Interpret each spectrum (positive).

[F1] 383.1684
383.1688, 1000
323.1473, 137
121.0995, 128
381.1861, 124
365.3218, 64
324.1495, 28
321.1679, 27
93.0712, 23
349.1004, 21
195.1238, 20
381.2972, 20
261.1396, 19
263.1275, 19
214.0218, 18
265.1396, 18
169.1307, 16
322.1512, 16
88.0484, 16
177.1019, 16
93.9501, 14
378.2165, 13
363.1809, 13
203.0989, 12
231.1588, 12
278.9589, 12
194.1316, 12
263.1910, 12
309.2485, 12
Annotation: Tentative composition C17H28NaO8+. This scan alone may not settle the call. RT = 4.6 min

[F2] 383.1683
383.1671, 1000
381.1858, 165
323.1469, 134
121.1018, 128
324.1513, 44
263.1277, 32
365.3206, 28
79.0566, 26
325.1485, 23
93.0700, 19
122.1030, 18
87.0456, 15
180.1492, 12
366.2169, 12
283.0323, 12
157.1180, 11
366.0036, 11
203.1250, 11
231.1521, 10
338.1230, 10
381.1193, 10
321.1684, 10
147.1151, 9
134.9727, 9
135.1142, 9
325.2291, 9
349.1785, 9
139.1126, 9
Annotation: Tentative composition C17H28NaO8+. This scan alone may not settle the call. RT = 4.6 min.
Peaks:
93.0700 C7H9+
121.1018 C9H13+
263.1277 C15H19O4+
321.1684 C16H26NaO5+ (loss of CH2O3)
323.1469 C15H24NaO6+ (loss of C2H4O2)
383.1671 C17H28NaO8+ precursor

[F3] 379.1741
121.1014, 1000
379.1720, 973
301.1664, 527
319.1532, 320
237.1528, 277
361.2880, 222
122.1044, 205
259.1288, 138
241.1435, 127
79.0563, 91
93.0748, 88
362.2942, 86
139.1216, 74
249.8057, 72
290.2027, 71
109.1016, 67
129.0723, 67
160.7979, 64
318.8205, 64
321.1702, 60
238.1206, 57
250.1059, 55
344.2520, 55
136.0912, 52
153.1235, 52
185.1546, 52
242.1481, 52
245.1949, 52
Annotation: Tentative composition C20H27O7+. RT = 4.6 min.
Peaks:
109.1016 C8H13+
121.1014 C9H13+
241.1435 C13H21O4+
319.1532 C18H23O5+ (loss of C2H4O2)
321.1702 C18H25O5+ (loss of C2H2O2)
379.1720 C20H27O7+ precursor

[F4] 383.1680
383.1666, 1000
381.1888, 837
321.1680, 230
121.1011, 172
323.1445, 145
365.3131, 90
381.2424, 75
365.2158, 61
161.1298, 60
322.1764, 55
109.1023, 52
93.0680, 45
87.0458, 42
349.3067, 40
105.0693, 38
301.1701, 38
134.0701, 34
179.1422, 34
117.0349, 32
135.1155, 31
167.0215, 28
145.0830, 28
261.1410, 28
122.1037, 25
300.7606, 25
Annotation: Ion C17H28NaO8+, likely [M+Na]+ of C17H28O8; structure open. RT = 4.7 min

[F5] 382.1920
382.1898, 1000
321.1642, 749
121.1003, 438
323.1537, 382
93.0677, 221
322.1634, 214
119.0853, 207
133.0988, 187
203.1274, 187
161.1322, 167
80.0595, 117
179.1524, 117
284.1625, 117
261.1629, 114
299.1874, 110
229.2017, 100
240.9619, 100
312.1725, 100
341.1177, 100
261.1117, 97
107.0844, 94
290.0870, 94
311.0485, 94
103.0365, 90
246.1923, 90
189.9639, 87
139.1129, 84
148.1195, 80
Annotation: Tentative composition C22H25FN3O2+. This scan alone may not settle the call. RT = 4.7 min

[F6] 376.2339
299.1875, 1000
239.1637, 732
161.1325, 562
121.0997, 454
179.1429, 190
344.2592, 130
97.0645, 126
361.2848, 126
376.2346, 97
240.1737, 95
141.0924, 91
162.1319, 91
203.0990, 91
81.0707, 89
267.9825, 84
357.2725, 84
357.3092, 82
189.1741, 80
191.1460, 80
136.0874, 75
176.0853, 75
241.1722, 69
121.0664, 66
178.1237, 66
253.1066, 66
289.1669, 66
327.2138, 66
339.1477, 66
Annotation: Composition C18H34NO7+; not identified further. This scan alone may not settle the call. RT = 4.7 min

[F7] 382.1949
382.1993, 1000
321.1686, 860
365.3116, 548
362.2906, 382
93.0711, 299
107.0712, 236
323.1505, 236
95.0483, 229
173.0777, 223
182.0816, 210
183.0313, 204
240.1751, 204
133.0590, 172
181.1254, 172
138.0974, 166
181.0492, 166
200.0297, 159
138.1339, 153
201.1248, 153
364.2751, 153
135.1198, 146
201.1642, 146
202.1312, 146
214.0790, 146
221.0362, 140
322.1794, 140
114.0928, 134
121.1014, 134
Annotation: Tentative composition C22H25FN3O2+. This scan alone may not settle the call. RT = 4.7 min

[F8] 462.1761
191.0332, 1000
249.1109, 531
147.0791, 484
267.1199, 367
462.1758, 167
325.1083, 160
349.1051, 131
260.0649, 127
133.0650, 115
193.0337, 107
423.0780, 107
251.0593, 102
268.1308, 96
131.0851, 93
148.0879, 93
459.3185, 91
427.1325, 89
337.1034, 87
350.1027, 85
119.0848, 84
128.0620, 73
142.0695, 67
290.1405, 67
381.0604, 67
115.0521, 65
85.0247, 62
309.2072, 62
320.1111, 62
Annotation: Likely Canagliflozin, Cc1ccc(C2OC(CO)C(O)C(O)C2O)cc1Cc1ccc(-c2ccc(F)cc2)s1 (C24H25FO5S, [M+NH4]+). RT = 4.7 min.
Structure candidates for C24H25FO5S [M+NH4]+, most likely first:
Canagliflozin, Cc1ccc(C2OC(CO)C(O)C(O)C2O)cc1Cc1ccc(-c2ccc(F)cc2)s1: 0.78
Cc1ccc(C2OC(CO)C(O)C(O)C2O)cc1Cc1ccc(-c2ccccc2F)s1: 0.07
Cc1ccc(C2OC(CO)C(O)C(O)C2O)cc1Cc1ccc(-c2cccc(F)c2)s1: 0.05
Cc1ccc(C2OC(C(O)CO)C(O)C2O)cc1Cc1ccc(-c2ccc(F)cc2)s1: 0.04
none of these: 0.06
Peaks:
119.0848 C9H11+
131.0851 C10H11+
193.0337 C7H10FO3S+
260.0649 C15H13FOS+•
320.1111 C17H19FNO2S+
337.1034 C21H18FOS+
349.1051 C22H18FOS+
350.1027 C17H20NO5S+
462.1758 C24H29FNO5S+ precursor

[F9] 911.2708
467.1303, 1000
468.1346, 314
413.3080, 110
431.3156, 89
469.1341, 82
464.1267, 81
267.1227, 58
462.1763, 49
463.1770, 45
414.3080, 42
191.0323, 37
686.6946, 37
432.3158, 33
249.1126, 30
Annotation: Likely Canagliflozin, Cc1ccc(C2OC(CO)C(O)C(O)C2O)cc1Cc1ccc(-c2ccc(F)cc2)s1 (C24H25FO5S, [2M+Na]+). This ion alone may not settle the call. RT = 4.8 min

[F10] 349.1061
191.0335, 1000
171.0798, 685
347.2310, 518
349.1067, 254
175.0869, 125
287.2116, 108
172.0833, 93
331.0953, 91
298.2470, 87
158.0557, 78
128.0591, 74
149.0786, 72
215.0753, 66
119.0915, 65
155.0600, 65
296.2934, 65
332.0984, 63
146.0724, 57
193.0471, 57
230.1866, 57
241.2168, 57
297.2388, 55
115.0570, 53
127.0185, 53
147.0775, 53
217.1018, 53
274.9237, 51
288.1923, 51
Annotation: Tentative composition C21H17O5+. RT = 4.8 min.
Structure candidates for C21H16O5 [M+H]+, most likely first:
COc1ccc(C2CC(=O)Oc3cc4c(cc32)OCO4)c2ccccc12: 0.10
none of these: 0.90
Peaks:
171.0798 C12H11O+
191.0335 C10H7O4+
217.1018 C17H13+
331.0953 C21H15O4+ (loss of H2O)
349.1067 C21H17O5+ precursor

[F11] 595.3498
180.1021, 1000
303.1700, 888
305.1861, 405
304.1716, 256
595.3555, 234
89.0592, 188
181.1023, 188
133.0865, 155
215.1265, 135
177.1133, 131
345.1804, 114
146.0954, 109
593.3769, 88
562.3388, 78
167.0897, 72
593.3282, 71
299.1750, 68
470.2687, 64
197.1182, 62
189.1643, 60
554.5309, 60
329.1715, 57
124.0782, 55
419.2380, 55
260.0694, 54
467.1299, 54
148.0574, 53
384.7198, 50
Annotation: Tentative composition C33H47N4O6+. Likely class: Tetrapyrroles and derivatives. RT = 4.8 min.
Peaks:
146.0954 C10H12N+
180.1021 C10H14NO2+
189.1643 C14H21+
215.1265 C11H19O4+
260.0694 C17H10NO2+
299.1750 C18H23N2O2+
303.1700 C17H23N2O3+
305.1861 C17H25N2O3+
329.1715 C15H25N2O6+
345.1804 C19H25N2O4+
419.2380 C31H31O+
470.2687 C31H36NO3+

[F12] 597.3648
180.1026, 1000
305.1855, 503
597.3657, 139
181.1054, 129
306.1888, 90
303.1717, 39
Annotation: Likely Stercobilinogen, CCC1C(=O)NC(Cc2[nH]c(Cc3[nH]c(CC4NC(=O)C(C)C4CC)c(C)c3CCC(=O)O)c(CCC(=O)O)c2C)C1C (C33H48N4O6, [M+H]+). Likely class: Tetrapyrroles and derivatives. RT = 4.8 min.
Structure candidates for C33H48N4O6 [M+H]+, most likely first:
Stercobilinogen, CCC1C(=O)NC(Cc2[nH]c(Cc3[nH]c(CC4NC(=O)C(C)C4CC)c(C)c3CCC(=O)O)c(CCC(=O)O)c2C)C1C: 0.72
none of these: 0.28
Peaks:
180.1026 C10H14NO2+
305.1855 C17H25N2O3+
597.3657 C33H49N4O6+ precursor

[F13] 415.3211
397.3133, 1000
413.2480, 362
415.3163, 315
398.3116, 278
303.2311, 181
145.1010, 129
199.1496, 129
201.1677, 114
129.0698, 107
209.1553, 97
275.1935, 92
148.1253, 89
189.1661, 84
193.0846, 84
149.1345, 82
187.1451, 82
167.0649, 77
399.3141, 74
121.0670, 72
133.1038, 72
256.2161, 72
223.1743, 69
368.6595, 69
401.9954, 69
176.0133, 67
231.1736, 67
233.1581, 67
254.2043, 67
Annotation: Tentative composition C27H43O3+. This scan alone may not settle the call. RT = 4.8 min

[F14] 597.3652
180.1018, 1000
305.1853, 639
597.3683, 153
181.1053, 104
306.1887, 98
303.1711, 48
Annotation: Likely Stercobilinogen, CCC1C(=O)NC(Cc2[nH]c(Cc3[nH]c(CC4NC(=O)C(C)C4CC)c(C)c3CCC(=O)O)c(CCC(=O)O)c2C)C1C (C33H48N4O6, [M+H]+). Likely class: Tetrapyrroles and derivatives. RT = 4.8 min.
Structure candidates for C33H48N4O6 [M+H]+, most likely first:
Stercobilinogen, CCC1C(=O)NC(Cc2[nH]c(Cc3[nH]c(CC4NC(=O)C(C)C4CC)c(C)c3CCC(=O)O)c(CCC(=O)O)c2C)C1C: 0.72
none of these: 0.28
Peaks:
180.1018 C10H14NO2+
303.1711 C17H23N2O3+
305.1853 C17H25N2O3+
597.3683 C33H49N4O6+ precursor

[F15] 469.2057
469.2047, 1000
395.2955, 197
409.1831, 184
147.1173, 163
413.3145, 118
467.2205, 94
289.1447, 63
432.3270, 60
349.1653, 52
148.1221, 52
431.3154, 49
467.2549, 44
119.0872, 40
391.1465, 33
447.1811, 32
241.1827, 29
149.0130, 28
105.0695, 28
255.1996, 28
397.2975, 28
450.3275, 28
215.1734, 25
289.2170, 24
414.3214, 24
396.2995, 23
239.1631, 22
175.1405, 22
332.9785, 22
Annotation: Tentative composition C21H34NaO10+. This scan alone may not settle the call. RT = 4.9 min

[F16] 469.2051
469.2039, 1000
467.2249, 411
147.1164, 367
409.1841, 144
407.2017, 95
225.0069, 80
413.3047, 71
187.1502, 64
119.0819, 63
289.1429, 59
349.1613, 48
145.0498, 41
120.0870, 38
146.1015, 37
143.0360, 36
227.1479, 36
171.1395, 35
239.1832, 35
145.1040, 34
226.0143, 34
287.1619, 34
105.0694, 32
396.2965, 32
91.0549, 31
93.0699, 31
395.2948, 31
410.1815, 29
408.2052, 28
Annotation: Tentative composition C21H34NaO10+. This scan alone may not settle the call. RT = 4.9 min.
Peaks:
91.0549 C7H7+
93.0699 C7H9+
105.0694 C8H9+
145.0498 C6H9O4+
147.1164 C11H15+
349.1613 C17H26NaO6+
407.2017 C20H32NaO7+ (loss of CH2O3)
469.2039 C21H34NaO10+ precursor

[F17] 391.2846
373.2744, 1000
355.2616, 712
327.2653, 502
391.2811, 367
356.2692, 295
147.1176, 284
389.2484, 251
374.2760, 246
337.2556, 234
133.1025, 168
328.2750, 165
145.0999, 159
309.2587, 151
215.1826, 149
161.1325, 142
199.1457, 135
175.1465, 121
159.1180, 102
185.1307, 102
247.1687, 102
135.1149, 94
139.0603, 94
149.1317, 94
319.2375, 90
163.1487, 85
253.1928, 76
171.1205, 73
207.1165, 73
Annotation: Composition C24H39O4+; not identified further. Likely class: Steroids and steroid derivatives. This scan alone may not settle the call. RT = 4.9 min.
Structure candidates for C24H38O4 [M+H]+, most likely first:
CC(CCC(=O)O)C1CCC2C3CC(=O)C4CC(O)CCC4(C)C3CCC12C: 0.05
12-Ketolithocholic acid, CC(CCC(=O)O)C1CCC2C3CCC4CC(O)CCC4(C)C3CC(=O)C12C: 0.04
3beta-Hydroxy-11-oxo-5beta-cholan-24-oic Acid, CC(CCC(=O)O)C1CCC2C3CCC4CC(O)CCC4(C)C3C(=O)CC12C: 0.04
1alpha-Hydroxy-3-oxo-5beta-cholan-24-oic Acid, CC(CCC(=O)O)C1CCC2C3CCC4CC(=O)CC(O)C4(C)C3CCC12C: 0.04
3a,7k-chenodeoxy-cholic-acid, CC(CCC(=O)O)C1CCC2C3C(=O)CC4CC(O)CCC4(C)C3CCC12C: 0.03
none of these: 0.80
Peaks:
145.0999 C11H13+
149.1317 C11H17+
161.1325 C12H17+
163.1487 C12H19+
207.1165 C16H15+
247.1687 C16H23O2+
309.2587 C23H33+ (loss of CH6O4)
328.2750 C23H36O+•
355.2616 C24H35O2+ (loss of 2 H2O)
356.2692 C24H36O2+•
373.2744 C24H37O3+ (loss of H2O)
391.2811 C24H39O4+ precursor

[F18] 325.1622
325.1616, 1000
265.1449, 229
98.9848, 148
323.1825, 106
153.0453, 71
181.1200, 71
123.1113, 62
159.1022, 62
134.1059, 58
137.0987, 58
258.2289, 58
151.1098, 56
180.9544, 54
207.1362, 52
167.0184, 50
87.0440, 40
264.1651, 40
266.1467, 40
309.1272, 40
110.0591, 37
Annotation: Tentative composition C15H26NaO6+. RT = 4.9 min

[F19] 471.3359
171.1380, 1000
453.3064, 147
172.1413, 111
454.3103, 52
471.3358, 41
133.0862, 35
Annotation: Candidate ion formulas, none certain: C24H47N4O3S+, score 0.27. Small ions: 171.1380 C10H19O2+. RT = 5.0 min

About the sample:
Organism: Homo sapiens
MS platform: maXis
Study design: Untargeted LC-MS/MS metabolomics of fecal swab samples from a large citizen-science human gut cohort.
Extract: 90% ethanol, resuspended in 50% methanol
Clinical group: unhealthy (not otherwise specified)
Material: feces
Data set: AmericanGut3K dataset
